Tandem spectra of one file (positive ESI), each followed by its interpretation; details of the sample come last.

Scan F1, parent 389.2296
[371.219, 30] C21H32NaO4+ (H2O lost);
[372.222, 4];
[389.230, 100] precursor
Result: [M+Na]+ of C21H34O5; best candidate, uncertain: Arbaprostil, CCCCCC(C)(O)C=CC1C(O)CC(=O)C1CC=CCCCC(=O)O. Class: Fatty Acyls. Retention time: 206 s.
Ranked candidates for C21H34O5 [M+Na]+: Arbaprostil, CCCCCC(C)(O)C=CC1C(O)CC(=O)C1CC=CCCCC(=O)O 0.65; Prostaglandin E2 methyl ester, CCCCCC(O)C=CC1C(O)CC(=O)C1CC=CCCCC(=O)OC 0.04; CCCCCC(O)C=CC1C(CCCCCCC(=O)O)=C(C=O)CC1O 0.03; not listed 0.28

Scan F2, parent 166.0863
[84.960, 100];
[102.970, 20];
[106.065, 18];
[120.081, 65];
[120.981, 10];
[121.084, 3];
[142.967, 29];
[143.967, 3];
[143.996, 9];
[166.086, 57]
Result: The ion is C9H12NO2+. Some main peaks are unassigned, so the spectrum may be mixed. Retention time: 187 s.

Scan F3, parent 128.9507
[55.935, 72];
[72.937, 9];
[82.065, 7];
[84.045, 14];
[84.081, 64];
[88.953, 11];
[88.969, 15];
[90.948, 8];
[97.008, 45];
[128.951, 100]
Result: Reads as inorganic or metal-containing ion. Retention time: 161 s.

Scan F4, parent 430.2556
[86.097, 4] C5H12N+;
[184.232, 2];
[242.858, 2];
[371.220, 15] C21H32NaO4+ (C2H5NO lost);
[372.222, 2];
[389.230, 100] C21H34NaO5+ (C2H3N lost);
[390.233, 15]
Result: Best ion formula, uncertain: C23H37NNaO5+. Another ion of the same compound would help confirm this. Retention time: 200 s.

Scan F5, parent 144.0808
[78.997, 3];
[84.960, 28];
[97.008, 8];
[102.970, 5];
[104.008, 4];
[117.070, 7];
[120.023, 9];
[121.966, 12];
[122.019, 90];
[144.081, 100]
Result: The ion is C10H10N+. May be an in-source fragment. Some main peaks are unassigned, so the spectrum may be mixed. Retention time: 197 s.

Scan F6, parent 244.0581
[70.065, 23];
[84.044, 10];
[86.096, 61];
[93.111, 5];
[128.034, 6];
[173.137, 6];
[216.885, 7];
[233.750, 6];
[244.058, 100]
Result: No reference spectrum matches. Ranked ion formulas (unconfirmed): C6H15NO7P+ (65% of fragment height). Small ions: 128.034 C5H6NO3+, 86.096 C5H12N+, 84.044 C4H6NO+, 70.065 C4H8N+. Possible markers: 86.096 (leucine or isoleucine immonium), 84.044 (glutamate or glutamine fragment), 70.065 (proline immonium). Retention time: 164 s.

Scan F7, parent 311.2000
[81.070, 5] C6H9+;
[115.080, 4];
[144.127, 4];
[169.100, 5] C13H13+;
[181.024, 18];
[239.180, 17] C18H23+ (C3H4O2 lost);
[265.196, 5] C20H25+ (CH2O2 lost);
[293.190, 8] C21H25O+ (H2O lost);
[311.200, 100] precursor
Result: The ion is C21H27O2+. Retention time: 179 s.

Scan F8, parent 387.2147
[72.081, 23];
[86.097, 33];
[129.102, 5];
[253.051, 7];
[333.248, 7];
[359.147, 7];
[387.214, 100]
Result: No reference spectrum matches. No confident formula. Small ions: 129.102 C6H13N2O+, 86.097 C5H12N+, 72.081 C4H10N+. Possible markers: 86.097 (leucine or isoleucine immonium). Retention time: 162 s.

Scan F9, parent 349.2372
[107.085, 8] C8H11+;
[159.117, 6] C12H15+;
[187.111, 6] C13H15O+;
[241.195, 5] C18H25+;
[283.205, 9] C20H27O+ (CH6O3 lost);
[295.205, 8] C21H27O+ (3 H2O lost);
[301.215, 14] C20H29O2+ (CH4O2 lost);
[313.215, 9] C21H29O2+ (2 H2O lost);
[331.226, 7] C21H31O3+ (H2O lost);
[349.237, 100] precursor
Result: [M+H]+ of C21H32O4; best candidate, uncertain: Alfadolone, CC12CC(=O)C3C(CCC4CC(O)CCC43C)C1CCC2C(=O)CO. Class: Steroids and steroid derivatives. Retention time: 205 s.
Ranked candidates for C21H32O4 [M+H]+: Alfadolone, CC12CC(=O)C3C(CCC4CC(O)CCC43C)C1CCC2C(=O)CO 0.61; CC(=O)C1(O)CCC2C3CCC4CC(O)CCC4(C)C3C(=O)CC21C 0.07; CC12CCCCC1CCC1C2C2CC3(C(O)O2)C(C(=O)CO)CCC13 0.05; CC12CCC(O)CC1CCC1C2C(=O)CC2(C)C1CCC(=O)C2(C)O 0.04; not listed 0.23

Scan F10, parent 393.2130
[70.065, 16] C4H8N+;
[86.096, 13] C5H12N+;
[120.081, 100] C8H10N+;
[130.065, 15] C9H8N+;
[172.075, 8] C11H10NO+;
[175.087, 26] C10H11N2O+;
[217.097, 16] C12H13N2O2+;
[234.124, 75] C12H16N3O2+;
[262.119, 10] C13H16N3O3+;
[263.139, 12] C14H19N2O3+
Result: Tentatively Asn-Phe-Leu, CC(C)CC(NC(=O)C(Cc1ccccc1)NC(=O)C(N)CC(N)=O)C(=O)O or a related isomer (C19H28N4O5, [M+H]+). Class: Polypeptides. Retention time: 177 s.
Ranked candidates for C19H28N4O5 [M+H]+: Asn-Phe-Leu, CC(C)CC(NC(=O)C(Cc1ccccc1)NC(=O)C(N)CC(N)=O)C(=O)O 0.32; Asn-Phe-Ile, CCC(C)C(NC(=O)C(Cc1ccccc1)NC(=O)C(N)CC(N)=O)C(=O)O 0.09; not listed 0.59

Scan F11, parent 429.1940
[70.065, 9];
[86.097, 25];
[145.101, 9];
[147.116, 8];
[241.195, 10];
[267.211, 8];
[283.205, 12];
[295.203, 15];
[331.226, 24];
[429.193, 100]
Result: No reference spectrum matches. No confident formula. Small ions: 145.101 C11H13+, 86.097 C5H12N+, 70.065 C4H8N+. Possible markers: 86.097 (leucine or isoleucine immonium), 70.065 (proline immonium). Retention time: 166 s.

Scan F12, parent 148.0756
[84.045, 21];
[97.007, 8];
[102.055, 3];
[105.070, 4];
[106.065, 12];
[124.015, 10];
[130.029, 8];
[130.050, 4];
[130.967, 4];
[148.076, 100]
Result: The ion is C9H10NO+. Retention time: 180 s.

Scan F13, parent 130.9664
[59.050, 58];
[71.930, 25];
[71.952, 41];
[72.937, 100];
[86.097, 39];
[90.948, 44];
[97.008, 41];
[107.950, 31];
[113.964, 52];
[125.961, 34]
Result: Probably not a sample metabolite as such: iron adduct ion, FeC2H5NO2+. Retention time: 208 s.

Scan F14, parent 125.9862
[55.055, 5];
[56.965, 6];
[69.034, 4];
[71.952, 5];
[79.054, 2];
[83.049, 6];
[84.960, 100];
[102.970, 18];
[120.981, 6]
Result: Probably not a sample metabolite as such: calcium adduct ion, CaC3H4NO2+. Retention time: 182 s.

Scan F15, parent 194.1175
[58.066, 18] C3H8N+;
[71.952, 12];
[107.049, 2] C7H7O+ (C4H9NO lost);
[111.968, 2];
[112.979, 2];
[130.989, 3];
[135.044, 58] C8H7O2+ (C3H9N lost);
[160.064, 2];
[178.872, 1];
[194.117, 100] precursor
Result: Ion C11H16NO2+, likely [M]+ of C11H16NO2; structure open. Retention time: 202 s.
Ranked candidates for C11H16NO2 [M]+: (4-carboxyphenyl)methyl-trimethylazanium, C[N+](C)(C)Cc1ccc(C(=O)O)cc1 0.48; (3-carboxyphenyl)methyl-trimethylazanium, C[N+](C)(C)Cc1cccc(C(=O)O)c1 0.03; not listed 0.49

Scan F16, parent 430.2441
[81.070, 9] C6H9+;
[84.081, 6] C5H10N+ tetrahydropyridinium (piperidine type);
[86.097, 7] C5H12N+;
[115.039, 10] C5H7O3+ (piece *C(=O)CCC(=O)OC);
[123.117, 24] C9H15+;
[159.065, 26] C7H11O4+ (piece *CCOC(=O)CCC(=O)OC);
[193.129, 5];
[216.123, 100] C10H18NO4+;
[217.126, 9];
[430.244, 34] precursor
Result: [M+H]+ of C21H35NO8, probably COC(=O)CCC(=O)OCCN1C(C)(C)CC(OC(=O)CCC(=O)OC)CC1(C)C. Retention time: 187 s.
Ranked candidates for C21H35NO8 [M+H]+: COC(=O)CCC(=O)OCCN1C(C)(C)CC(OC(=O)CCC(=O)OC)CC1(C)C 0.76; not listed 0.24

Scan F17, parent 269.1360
[73.026, 5];
[84.082, 5];
[110.091, 6];
[111.042, 74] C4H8NaO2+;
[181.083, 51] C8H14NaO3+ (C4H8O2 lost);
[251.125, 11] C12H20NaO4+ (H2O lost);
[269.136, 100] precursor
Result: Best ion formula, uncertain: C12H22NaO5+. Retention time: 175 s.

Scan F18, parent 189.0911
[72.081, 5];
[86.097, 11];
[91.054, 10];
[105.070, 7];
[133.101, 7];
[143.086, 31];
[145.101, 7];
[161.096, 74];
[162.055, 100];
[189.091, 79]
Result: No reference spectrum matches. No confident formula. Precursor loses CO to 161.096, CH2O2 to 143.086. Small ions: 145.101 C11H13+, 143.086 C11H11+, 133.101 C10H13+, 105.070 C8H9+, 91.054 C7H7+, 86.097 C5H12N+, 72.081 C4H10N+. Retention time: 165 s.

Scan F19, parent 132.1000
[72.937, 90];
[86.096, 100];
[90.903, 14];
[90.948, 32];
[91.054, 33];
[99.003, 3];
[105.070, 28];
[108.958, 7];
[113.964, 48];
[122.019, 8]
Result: Ion C6H14NO2+, likely [M+H]+ of C6H13NO2; structure open. Some main peaks are unassigned, so the spectrum may be mixed. Retention time: 165 s.

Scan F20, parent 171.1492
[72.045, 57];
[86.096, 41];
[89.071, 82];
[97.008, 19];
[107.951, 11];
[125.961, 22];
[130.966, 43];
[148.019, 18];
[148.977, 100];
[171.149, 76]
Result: Best ion formula, uncertain: C9H19N2O+. Retention time: 184 s.

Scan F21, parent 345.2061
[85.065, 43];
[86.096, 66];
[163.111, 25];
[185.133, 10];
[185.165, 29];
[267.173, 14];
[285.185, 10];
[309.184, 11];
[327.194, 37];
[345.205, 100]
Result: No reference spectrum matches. No confident formula. Precursor loses C2H4O2 to 285.185. Small ions: 163.111 C11H15O+, 86.096 C5H12N+, 85.065 C5H9O+. Possible markers: 86.096 (leucine or isoleucine immonium). Retention time: 173 s.

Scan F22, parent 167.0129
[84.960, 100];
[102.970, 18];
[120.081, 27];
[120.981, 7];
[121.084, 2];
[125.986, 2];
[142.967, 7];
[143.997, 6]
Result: Probably not a sample metabolite as such: calcium adduct ion, CaC5H7N2O2+. Retention time: 175 s.

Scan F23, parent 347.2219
[123.080, 3] C8H11O+;
[157.101, 3] C12H13+;
[169.101, 3] C13H13+;
[187.111, 3] C13H15O+;
[257.191, 5] C18H25O+ (C3H6O3 lost);
[269.190, 5] C19H25O+ (C2H6O3 lost);
[281.189, 4];
[299.199, 28];
[311.200, 12] C21H27O2+ (2 H2O lost);
[347.222, 100] precursor
Result: Ion C21H31O4+, likely [M+H]+ of C21H30O4; structure open. Class: Steroids and steroid derivatives. Retention time: 210 s.
Ranked candidates for C21H30O4 [M+H]+: UNII-5TTW07O3PA, CC12CCC(=O)C=C1CCC1C2C(=O)CC2(C)C(C(O)CO)CCC12 0.07; CC(=O)C1(O)CCC2C3CCC4=CC(=O)CCC4(CO)C3CCC21C (in silico) 0.04; CC(=O)C1CCC2C3CCC4=CC(=O)CCC4(CO)C3C(O)CC12C (in silico) 0.03; CC12CCC(=O)C=C1CCC1C2C(=O)CC2(C)C1CCC2(O)CCO (in silico) 0.03; not listed 0.83

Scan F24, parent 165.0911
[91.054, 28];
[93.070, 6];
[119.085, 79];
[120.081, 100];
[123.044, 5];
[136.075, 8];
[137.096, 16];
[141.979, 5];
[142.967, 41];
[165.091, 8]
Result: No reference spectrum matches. No confident formula. Precursor loses CO to 137.096, CH2O2 to 119.085. Small ions: 137.096 C9H13O+, 136.075 C8H10NO+, 120.081 C8H10N+, 119.085 C9H11+, 93.070 C7H9+, 91.054 C7H7+. Possible markers: 120.081 (phenylalanine immonium), 91.054 (benzyl or tropylium). Retention time: 164 s.

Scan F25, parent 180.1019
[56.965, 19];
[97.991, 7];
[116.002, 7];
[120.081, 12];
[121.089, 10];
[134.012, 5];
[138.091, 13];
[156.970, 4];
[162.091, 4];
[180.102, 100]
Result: The ion is C10H14NO2+. Retention time: 201 s.

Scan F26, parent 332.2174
[60.044, 6] C2H6NO+;
[86.096, 56] C5H12N+;
[87.055, 5] C3H7N2O+;
[123.848, 5];
[129.102, 5] C6H13N2O+;
[173.128, 100] C8H17N2O2+;
[174.133, 7];
[201.122, 15];
[219.134, 7] C9H19N2O4+;
[298.290, 6]
Result: Tentatively Ser-Ile-Leu, CCC(C)C(NC(=O)C(N)CO)C(=O)NC(CC(C)C)C(=O)O or a related isomer (C15H29N3O5, [M+H]+). Class: Carboxylic acids and derivatives. Retention time: 165 s.
Ranked candidates for C15H29N3O5 [M+H]+: Ser-Ile-Ile, CCC(C)C(NC(=O)C(NC(=O)C(N)CO)C(C)CC)C(=O)O 0.16; Ser-Ile-Leu, CCC(C)C(NC(=O)C(N)CO)C(=O)NC(CC(C)C)C(=O)O 0.10; Ser-Leu-Leu, CC(C)CC(NC(=O)C(CC(C)C)NC(=O)C(N)CO)C(=O)O 0.04; Ser-Leu-Ile, CCC(C)C(NC(=O)C(CC(C)C)NC(=O)C(N)CO)C(=O)O 0.04; not listed 0.66

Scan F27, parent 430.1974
[70.065, 9] C4H8N+;
[72.081, 9] C4H10N+;
[74.060, 9] C3H8NO+;
[86.096, 24] C5H12N+;
[101.071, 20] C4H9N2O+;
[120.080, 6] C8H10N+;
[136.076, 36] C8H10NO+;
[192.101, 6] C11H14NO2+;
[237.124, 100] C12H17N2O3+;
[265.117, 7]
Result: Likely Thr-Tyr-Phe, CC(O)C(N)C(=O)NC(Cc1ccc(O)cc1)C(=O)NC(Cc1ccccc1)C(=O)O or a close isomer (C22H27N3O6, [M+H]+). Retention time: 162 s.
Ranked candidates for C22H27N3O6 [M+H]+: Thr-Tyr-Phe, CC(O)C(N)C(=O)NC(Cc1ccc(O)cc1)C(=O)NC(Cc1ccccc1)C(=O)O 0.73; not listed 0.27

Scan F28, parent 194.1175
[55.055, 7] C4H7+;
[58.066, 15] C3H8N+;
[97.101, 5] C7H13+ (C4H3NO2 lost);
[98.059, 2] C5H8NO+ (C6H8O lost);
[124.112, 7] C8H14N+ (C3H2O2 lost);
[135.044, 52] C8H7O2+ (C3H9N lost);
[138.128, 13] C9H16N+ (C2O2 lost);
[152.107, 3] C9H14NO+ (C2H2O lost);
[166.123, 10] C10H16NO+ (CO lost);
[194.117, 100] precursor
Result: [M]+ of C11H16NO2; best candidate, uncertain: (4-carboxyphenyl)methyl-trimethylazanium, C[N+](C)(C)Cc1ccc(C(=O)O)cc1. Retention time: 180 s.
Ranked candidates for C11H16NO2 [M]+: (4-carboxyphenyl)methyl-trimethylazanium, C[N+](C)(C)Cc1ccc(C(=O)O)cc1 0.52; (3-carboxyphenyl)methyl-trimethylazanium, C[N+](C)(C)Cc1cccc(C(=O)O)c1 0.06; not listed 0.42

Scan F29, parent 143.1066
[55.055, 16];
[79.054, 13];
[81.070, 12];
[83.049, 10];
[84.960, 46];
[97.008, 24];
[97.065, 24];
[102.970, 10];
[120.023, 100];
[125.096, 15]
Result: Best ion formula, uncertain: C8H15O2+. Some main peaks are unassigned, so the spectrum may be mixed. Retention time: 183 s.

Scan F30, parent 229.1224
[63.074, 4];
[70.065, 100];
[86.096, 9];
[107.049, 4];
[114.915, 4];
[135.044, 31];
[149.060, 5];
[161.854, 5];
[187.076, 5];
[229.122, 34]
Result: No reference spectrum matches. No confident formula. Small ions: 86.096 C5H12N+, 70.065 C4H8N+. Possible markers: 70.065 (proline immonium). Retention time: 181 s.

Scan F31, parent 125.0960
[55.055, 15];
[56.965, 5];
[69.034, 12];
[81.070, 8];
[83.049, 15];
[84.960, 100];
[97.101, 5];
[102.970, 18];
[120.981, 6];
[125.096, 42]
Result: Ion C8H13O+, likely [M+H]+ of C8H12O; structure open. Some main peaks are unassigned, so the spectrum may be mixed. Retention time: 183 s.

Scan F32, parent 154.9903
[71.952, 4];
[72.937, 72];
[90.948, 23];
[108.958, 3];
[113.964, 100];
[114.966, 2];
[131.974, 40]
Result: Reads as inorganic or metal-containing ion. Retention time: 172 s.

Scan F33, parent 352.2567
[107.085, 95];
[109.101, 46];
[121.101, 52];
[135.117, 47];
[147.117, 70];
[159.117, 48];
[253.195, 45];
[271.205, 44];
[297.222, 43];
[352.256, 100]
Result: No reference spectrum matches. Ranked ion formulas (unconfirmed): C17H35N3NaO3+ (84% of fragment height). Small ions: 147.117 C11H15+, 135.117 C10H15+, 121.101 C9H13+, 109.101 C8H13+, 107.085 C8H11+. Retention time: 203 s.

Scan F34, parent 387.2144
[72.080, 1];
[222.836, 1];
[322.064, 1];
[357.710, 1];
[369.204, 15] C21H30NaO4+ (H2O lost);
[387.214, 100] precursor
Result: Best ion formula, uncertain: C21H32NaO5+. Retention time: 208 s.

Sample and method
Organism or sample type: Rattus norvegicus
Instrument: Q Exactive
Method: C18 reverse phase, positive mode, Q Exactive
Material: cecum
Extract: 50% MeOH
Setting: site NY
Dataset: CMI - SEED - Cecum Metabolomics
